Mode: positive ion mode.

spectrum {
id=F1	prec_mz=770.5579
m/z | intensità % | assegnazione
109.0991 | 5 | 
146.9794 | 7 | 
184.0698 | 100 | 
185.0768 | 4 | C7H14NaO4+
264.2656 | 4 | C16H35NNa+
299.1990 | 5 | 
341.2997 | 7 | 
627.5259 | 11 | 
628.5283 | 5 | 
629.5408 | 32 | 
630.5376 | 16 | 
631.5518 | 8 | 
}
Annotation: Tentative composition C41H82NNaO8P+. Another ion of the same compound would help confirm this. Elutes at 591 s.

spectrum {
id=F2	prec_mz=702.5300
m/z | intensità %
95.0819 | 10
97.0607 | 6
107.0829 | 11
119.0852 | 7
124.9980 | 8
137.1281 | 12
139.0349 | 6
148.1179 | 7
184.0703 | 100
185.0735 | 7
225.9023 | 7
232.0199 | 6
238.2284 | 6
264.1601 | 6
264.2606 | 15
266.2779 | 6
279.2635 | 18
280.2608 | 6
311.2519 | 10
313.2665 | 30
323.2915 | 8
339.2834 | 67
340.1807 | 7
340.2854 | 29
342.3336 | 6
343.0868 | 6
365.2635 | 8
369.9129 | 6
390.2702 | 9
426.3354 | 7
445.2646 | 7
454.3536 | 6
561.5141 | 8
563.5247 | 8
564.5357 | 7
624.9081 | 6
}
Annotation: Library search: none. Formula: undetermined. Low-mass fragments fit 119.0852 C9H11+. Elutes at 524 s.

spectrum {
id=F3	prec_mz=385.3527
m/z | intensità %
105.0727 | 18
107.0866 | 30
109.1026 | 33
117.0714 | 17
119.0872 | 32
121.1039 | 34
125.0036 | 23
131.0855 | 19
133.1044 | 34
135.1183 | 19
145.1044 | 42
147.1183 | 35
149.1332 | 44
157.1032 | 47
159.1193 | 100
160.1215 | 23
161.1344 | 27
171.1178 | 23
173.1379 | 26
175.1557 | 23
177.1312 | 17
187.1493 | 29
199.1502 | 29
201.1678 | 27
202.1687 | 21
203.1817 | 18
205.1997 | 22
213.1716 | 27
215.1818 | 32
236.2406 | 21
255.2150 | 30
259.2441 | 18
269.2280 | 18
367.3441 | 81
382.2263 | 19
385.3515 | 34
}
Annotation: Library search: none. Formula: undetermined. Mass differences fit H2O to 367.3441. Low-mass fragments fit 173.1379 C7H17N4O+, 149.1332 C11H17+, 131.0855 C10H11+, 107.0866 C8H11+. Elutes at 617 s.

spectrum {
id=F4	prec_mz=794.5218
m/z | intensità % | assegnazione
146.9800 | 10 | 
184.0714 | 100 | 
185.0736 | 9 | 
611.4578 | 62 | 
612.4612 | 25 | 
613.4668 | 9 | 
735.4481 | 32 | 
736.4501 | 17 | C38H68NNaO9P+ (loss of C4H10)
737.4602 | 7 | 
794.5216 | 18 | C42H78NNaO9P+ (precursor)
}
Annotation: Tentative composition C42H78NNaO9P+. This scan alone may not settle the call. Elutes at 610 s.

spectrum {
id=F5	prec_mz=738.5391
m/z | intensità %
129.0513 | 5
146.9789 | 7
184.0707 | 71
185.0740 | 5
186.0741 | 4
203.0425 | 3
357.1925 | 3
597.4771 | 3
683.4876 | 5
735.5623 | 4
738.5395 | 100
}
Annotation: Tentative composition C42H77NO7P+. This scan alone may not settle the call. Elutes at 666 s.

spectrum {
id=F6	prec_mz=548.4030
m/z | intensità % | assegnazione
119.0848 | 11 | C9H11+
124.9972 | 6 | 
133.0617 | 5 | 
142.0256 | 8 | C2H9NO4P+
147.1147 | 5 | 
155.0107 | 24 | C3H8O5P+
156.0166 | 5 | 
157.1085 | 5 | 
169.0135 | 5 | 
173.0192 | 5 | C3H10O6P+
184.0702 | 10 | 
189.0058 | 5 | 
263.1256 | 6 | 
264.1401 | 6 | 
295.1888 | 12 | 
313.2769 | 8 | 
331.2187 | 6 | 
334.1638 | 7 | 
336.1740 | 5 | 
337.1857 | 5 | 
341.3087 | 6 | 
354.1937 | 5 | 
375.3175 | 5 | 
376.3910 | 100 | C26H50N+
377.3956 | 15 | 
394.4000 | 31 | 
395.4073 | 9 | 
411.3802 | 20 | C26H51O3+
474.3617 | 11 | 
475.3665 | 11 | 
504.3328 | 17 | 
506.3536 | 11 | 
530.3886 | 9 | 
531.3859 | 11 | 
546.3712 | 6 | 
548.4023 | 24 | C29H59NO6P+ (precursor)
}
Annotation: Likely the lipid LPE O-24:2 (C29H58NO6P, [M+H]+). This scan alone may not settle the call. Elutes at 545 s.

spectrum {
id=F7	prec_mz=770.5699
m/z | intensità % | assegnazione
125.0009 | 7 | C2H6O4P+
146.9769 | 6 | 
184.0728 | 100 | 
184.1129 | 5 | C13H14N+
185.0744 | 9 | 
279.2656 | 6 | C19H35O+
289.2530 | 4 | C20H33O+
332.2884 | 7 | 
339.2870 | 5 | C21H39O3+
341.3025 | 13 | C21H41O3+
407.2433 | 5 | 
438.2995 | 4 | C21H45NO6P+
627.5326 | 17 | C41H71O4+
628.5345 | 9 | 
629.5498 | 40 | C41H73O4+
630.5486 | 28 | 
631.5587 | 8 | 
}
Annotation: Composition C43H81NO8P+; not identified further. Class: Glycerophospholipids. This scan alone may not settle the call. Elutes at 527 s.

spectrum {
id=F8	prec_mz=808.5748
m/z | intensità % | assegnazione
146.9803 | 100 | 
184.0711 | 67 | 
603.5276 | 23 | 
604.5328 | 10 | 
625.5094 | 63 | 
626.5126 | 22 | 
627.5175 | 8 | 
749.5007 | 46 | C39H74O11P+ (loss of C3H9N)
750.5038 | 22 | 
751.5073 | 6 | 
808.5729 | 75 | C42H83NO11P+ (precursor)
}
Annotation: Tentative composition C42H83NO11P+. This scan alone may not settle the call. Elutes at 611 s.
Chance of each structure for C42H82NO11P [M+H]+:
  CCCCCCCCCCCCCCCC(=O)OCC(COP(=O)([O-])OCC[N+](C)(C)C)OC(=O)CCCCCCCC1OOC(CCCCCCCC)O1, p=28%
  none of these, p=72%

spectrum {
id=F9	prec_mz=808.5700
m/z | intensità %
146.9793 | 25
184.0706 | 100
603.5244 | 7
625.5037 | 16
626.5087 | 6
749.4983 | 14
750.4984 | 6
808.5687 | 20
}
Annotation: Tentative composition C42H83NO11P+. The call may need more than this one scan. Elutes at 643 s.

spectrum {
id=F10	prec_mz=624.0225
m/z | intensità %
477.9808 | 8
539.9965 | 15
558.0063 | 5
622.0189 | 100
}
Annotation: Likely inorganic or metal-containing ion. This scan alone may not settle the call. Elutes at 524 s.

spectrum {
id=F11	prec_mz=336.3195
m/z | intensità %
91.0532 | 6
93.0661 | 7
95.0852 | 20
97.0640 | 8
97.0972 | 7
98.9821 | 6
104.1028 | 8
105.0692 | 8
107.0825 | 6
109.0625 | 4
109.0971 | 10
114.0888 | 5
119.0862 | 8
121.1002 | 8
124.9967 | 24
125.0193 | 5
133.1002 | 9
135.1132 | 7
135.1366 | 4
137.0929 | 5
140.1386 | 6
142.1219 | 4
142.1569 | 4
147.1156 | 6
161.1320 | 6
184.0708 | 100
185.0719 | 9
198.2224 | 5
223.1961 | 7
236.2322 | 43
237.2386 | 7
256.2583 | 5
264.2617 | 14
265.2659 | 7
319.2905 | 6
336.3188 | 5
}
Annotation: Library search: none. Formula: undetermined. Low-mass fragments fit 119.0862 C9H11+, 95.0852 C7H11+. Elutes at 589 s.

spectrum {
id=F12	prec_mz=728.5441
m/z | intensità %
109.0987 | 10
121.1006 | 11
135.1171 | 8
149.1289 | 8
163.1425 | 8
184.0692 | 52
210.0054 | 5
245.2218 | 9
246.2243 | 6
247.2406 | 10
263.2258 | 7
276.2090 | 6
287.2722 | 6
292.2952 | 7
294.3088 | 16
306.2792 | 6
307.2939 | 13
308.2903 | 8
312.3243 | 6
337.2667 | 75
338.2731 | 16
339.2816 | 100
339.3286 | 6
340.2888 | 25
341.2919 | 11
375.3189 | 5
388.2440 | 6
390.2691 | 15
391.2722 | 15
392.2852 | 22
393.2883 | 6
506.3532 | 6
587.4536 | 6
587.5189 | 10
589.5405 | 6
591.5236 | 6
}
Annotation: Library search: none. Formula: undetermined. Low-mass fragments fit 163.1425 C7H19N2O2+, 135.1171 C10H15+. Elutes at 589 s.

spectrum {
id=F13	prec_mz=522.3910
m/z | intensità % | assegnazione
155.0095 | 19 | C3H8O5P+
184.0718 | 18 | 
341.3026 | 6 | C21H41O3+
350.3771 | 100 | C24H48N+
351.3800 | 31 | 
368.3870 | 26 | C24H50NO+
369.3891 | 8 | 
448.3548 | 10 | C24H51NO4P+ (loss of C3H6O2)
504.3769 | 11 | C27H55NO5P+ (loss of H2O)
522.3888 | 26 | C27H57NO6P+ (precursor)
}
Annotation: Likely the lipid LPE O-22:1 (C27H56NO6P, [M+H]+). This scan alone may not settle the call. Elutes at 536 s.

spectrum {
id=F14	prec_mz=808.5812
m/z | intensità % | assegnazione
146.9815 | 100 | 
184.0730 | 79 | 
603.5331 | 19 | C39H71O4+
604.5353 | 10 | 
625.5147 | 58 | 
626.5193 | 19 | 
627.4587 | 16 | 
627.5211 | 6 | 
628.4597 | 4 | 
749.5079 | 37 | C43H74O8P+ (loss of C3H9N)
750.5093 | 18 | 
751.4480 | 12 | 
751.5105 | 5 | 
808.5817 | 56 | C46H83NO8P+ (precursor)
}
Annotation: Composition C46H83NO8P+; not identified further. This scan alone may not settle the call. Elutes at 563 s.

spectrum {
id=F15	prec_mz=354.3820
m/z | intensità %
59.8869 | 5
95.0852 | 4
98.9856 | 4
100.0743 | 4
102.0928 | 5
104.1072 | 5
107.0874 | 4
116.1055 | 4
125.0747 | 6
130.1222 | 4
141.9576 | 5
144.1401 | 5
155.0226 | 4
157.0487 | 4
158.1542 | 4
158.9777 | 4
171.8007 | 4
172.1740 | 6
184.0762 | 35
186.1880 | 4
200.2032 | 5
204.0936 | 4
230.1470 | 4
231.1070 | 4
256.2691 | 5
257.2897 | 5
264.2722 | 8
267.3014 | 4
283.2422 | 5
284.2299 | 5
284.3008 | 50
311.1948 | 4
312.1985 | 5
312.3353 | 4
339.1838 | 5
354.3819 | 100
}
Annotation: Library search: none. Formula: undetermined. Low-mass fragments fit 104.1072 C5H14NO+, 95.0852 C7H11+. Elutes at 684 s.

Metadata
Organism or sample type: Homo sapiens
Acquired on: maXis
Study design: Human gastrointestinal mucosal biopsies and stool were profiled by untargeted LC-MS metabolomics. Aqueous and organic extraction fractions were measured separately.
Method: organic extract, maXis
Material: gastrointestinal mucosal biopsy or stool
Dataset: Human dataset
Keywords: Human, Gastrointestinal tract
Accession: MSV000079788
